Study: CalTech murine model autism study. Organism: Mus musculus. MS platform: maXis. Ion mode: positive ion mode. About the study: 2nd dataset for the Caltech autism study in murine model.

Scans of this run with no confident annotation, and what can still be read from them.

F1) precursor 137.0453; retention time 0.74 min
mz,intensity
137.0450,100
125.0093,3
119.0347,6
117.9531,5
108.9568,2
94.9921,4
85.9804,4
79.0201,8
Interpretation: Tentative composition C5H5N4O+.

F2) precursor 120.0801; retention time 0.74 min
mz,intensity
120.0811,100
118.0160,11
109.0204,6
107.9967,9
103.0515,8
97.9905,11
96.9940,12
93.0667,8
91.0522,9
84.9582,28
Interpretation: The ion is C8H10N+. A better scan would help confirm this.

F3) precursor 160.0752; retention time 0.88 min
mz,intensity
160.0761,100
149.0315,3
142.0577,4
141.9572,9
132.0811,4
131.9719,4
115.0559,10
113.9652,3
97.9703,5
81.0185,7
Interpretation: The ion is C10H10NO+. A better scan would help confirm this.
